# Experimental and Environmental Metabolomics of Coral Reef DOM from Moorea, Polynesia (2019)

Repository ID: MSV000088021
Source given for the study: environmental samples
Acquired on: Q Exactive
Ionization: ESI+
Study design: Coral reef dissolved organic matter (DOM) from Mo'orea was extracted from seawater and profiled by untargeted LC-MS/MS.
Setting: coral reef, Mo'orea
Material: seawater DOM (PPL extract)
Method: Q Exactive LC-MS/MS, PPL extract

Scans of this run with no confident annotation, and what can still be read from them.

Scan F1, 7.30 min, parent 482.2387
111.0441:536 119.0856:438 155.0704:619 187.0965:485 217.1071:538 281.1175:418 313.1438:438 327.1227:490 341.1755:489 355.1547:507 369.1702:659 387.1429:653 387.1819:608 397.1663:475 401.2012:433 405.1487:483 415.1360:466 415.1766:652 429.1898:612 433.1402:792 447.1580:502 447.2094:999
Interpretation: Assigned ions: 429.1898 C24H29O7+, 415.1766 C23H27O7+, 387.1429 C21H23O7+, 369.1702 C22H25O5+, 217.1071 C10H17O5+, 155.0704 C8H11O3+. Ion C24H36NO9+, likely [M+NH4]+ of C24H32O9; structure open.

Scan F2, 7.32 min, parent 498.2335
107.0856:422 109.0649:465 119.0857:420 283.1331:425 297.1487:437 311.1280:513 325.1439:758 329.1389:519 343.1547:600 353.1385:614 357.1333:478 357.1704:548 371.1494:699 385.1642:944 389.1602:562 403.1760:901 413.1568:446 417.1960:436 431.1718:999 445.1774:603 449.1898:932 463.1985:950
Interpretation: Main product ions: 403.1760 C22H27O7+, 385.1642 C22H25O6+. Ion formula probably C24H36NO10+.

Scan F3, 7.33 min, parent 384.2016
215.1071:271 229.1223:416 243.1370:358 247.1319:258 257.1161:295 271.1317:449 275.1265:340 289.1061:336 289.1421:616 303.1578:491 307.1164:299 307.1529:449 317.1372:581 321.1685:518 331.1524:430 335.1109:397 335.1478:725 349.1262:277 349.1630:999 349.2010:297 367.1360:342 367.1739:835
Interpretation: Composition C19H30NO7+; not identified further.

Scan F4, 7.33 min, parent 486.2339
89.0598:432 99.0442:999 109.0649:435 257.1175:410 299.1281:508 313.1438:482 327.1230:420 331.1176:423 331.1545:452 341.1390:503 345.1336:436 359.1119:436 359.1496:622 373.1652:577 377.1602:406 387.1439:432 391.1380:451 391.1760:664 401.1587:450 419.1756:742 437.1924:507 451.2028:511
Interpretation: Assigned ions: 391.1760 C21H27O7+, 99.0442 C5H7O2+. Ion C23H36NO10+, likely [M+NH4]+ of C23H32O10; structure open.

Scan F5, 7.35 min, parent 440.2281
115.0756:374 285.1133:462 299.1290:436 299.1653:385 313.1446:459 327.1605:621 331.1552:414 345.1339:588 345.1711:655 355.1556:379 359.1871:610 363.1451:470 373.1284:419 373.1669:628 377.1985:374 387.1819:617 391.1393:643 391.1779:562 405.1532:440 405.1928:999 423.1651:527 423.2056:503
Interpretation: Fragments: 363.1451 C19H23O7+, 345.1339 C19H21O6+, 331.1552 C19H23O5+, 313.1446 C19H21O4+. Ion C22H34NO8+, likely [M+NH4]+ of C22H30O8; structure open.

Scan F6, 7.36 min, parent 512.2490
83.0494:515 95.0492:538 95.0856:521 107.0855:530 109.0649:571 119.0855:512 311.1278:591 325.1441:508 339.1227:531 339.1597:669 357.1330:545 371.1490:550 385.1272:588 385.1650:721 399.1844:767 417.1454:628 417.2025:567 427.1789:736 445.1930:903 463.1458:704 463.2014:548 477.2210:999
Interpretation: Composition C25H38NO10+; not identified further. This scan alone may not settle the call. Some main peaks are unassigned, so the spectrum may be mixed.

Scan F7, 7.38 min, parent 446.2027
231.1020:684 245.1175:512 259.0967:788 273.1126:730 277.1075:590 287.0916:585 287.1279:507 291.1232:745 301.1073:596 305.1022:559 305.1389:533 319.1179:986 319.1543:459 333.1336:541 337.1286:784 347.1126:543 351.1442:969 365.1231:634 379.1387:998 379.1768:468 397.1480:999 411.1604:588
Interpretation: Peaks explained: 379.1387 C19H23O8+, 365.1231 C18H21O8+, 351.1442 C18H23O7+, 337.1286 C17H21O7+, 319.1179 C17H19O6+, 231.1020 C14H15O3+. Ion C20H32NO10+, likely [M+NH4]+ of C20H28O10; structure open.

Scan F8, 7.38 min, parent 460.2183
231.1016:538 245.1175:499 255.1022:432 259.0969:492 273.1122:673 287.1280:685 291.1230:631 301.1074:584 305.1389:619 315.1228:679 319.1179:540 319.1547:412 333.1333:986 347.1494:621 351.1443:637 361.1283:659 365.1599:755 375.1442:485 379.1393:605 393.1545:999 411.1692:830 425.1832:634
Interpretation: Assigned ions: 393.1545 C20H25O8+, 333.1333 C18H21O6+. Ion C21H34NO10+, likely [M+NH4]+ of C21H30O10; structure open.

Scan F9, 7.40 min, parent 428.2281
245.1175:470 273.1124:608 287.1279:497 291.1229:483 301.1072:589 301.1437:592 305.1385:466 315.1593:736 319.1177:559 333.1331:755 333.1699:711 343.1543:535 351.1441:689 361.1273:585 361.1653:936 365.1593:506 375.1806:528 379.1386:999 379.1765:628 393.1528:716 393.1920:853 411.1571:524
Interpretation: Precursor loses H2O + NH3 to 393.1920. Main product ions: 393.1920 C21H29O7+, 361.1653 C20H25O6+. Composition C21H34NO8+; not identified further.

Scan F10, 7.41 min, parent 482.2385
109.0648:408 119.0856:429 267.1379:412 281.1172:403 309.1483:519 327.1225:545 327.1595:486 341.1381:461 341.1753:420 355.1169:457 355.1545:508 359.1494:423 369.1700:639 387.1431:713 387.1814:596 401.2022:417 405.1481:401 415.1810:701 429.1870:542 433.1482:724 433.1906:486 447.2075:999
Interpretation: Fragment formulas: 387.1814 C22H27O6+, 387.1431 C21H23O7+, 369.1700 C22H25O5+. Ion C24H36NO9+, likely [M+NH4]+ of C24H32O9; structure open.

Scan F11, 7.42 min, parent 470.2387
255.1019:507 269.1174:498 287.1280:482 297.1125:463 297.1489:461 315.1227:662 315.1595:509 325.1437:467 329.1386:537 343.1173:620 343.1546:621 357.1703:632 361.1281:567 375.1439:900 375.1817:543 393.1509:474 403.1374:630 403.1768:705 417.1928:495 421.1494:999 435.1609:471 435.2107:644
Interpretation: Peaks explained: 375.1439 C20H23O7+, 357.1703 C21H25O5+. Ion C23H36NO9+, likely [M+NH4]+ of C23H32O9; structure open. Some main peaks are unassigned, so the spectrum may be mixed.

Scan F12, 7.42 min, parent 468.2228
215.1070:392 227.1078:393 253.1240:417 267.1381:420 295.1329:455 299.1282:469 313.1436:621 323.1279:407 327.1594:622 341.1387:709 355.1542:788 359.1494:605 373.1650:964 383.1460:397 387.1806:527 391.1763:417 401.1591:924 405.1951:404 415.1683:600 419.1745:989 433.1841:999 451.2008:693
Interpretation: Assigned ions: 401.1591 C22H25O7+, 373.1650 C21H25O6+. Ion C23H34NO9+, likely [M+NH4]+ of C23H30O9; structure open.

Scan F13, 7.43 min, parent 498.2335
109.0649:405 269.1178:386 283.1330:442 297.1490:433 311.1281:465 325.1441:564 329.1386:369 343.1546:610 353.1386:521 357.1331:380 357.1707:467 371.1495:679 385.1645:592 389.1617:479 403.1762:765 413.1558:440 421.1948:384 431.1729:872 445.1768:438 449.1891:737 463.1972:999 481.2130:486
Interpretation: Precursor loses H2O + NH3 to 463.1972. Main product ions: 463.1972 C24H31O9+, 403.1762 C22H27O7+, 385.1645 C22H25O6+, 371.1495 C21H23O6+, 357.1707 C21H25O5+, 353.1386 C21H21O5+. Ion formula probably C24H36NO10+.

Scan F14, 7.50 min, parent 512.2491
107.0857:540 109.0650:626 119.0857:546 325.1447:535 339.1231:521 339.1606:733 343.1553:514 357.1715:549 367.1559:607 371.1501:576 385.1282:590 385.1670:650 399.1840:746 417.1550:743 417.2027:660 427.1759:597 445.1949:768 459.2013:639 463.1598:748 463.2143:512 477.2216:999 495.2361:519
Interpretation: Composition C25H38NO10+; not identified further. This scan alone may not settle the call.

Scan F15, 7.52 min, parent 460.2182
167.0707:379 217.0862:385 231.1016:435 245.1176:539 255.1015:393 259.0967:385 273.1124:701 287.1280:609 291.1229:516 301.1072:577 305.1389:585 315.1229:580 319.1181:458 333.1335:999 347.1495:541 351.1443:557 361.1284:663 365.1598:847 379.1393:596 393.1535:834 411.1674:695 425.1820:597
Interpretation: Precursor loses H2O + NH3 to 425.1820. Assigned ions: 365.1598 C19H25O7+, 333.1335 C18H21O6+. Ion C21H34NO10+, likely [M+NH4]+ of C21H30O10; structure open.
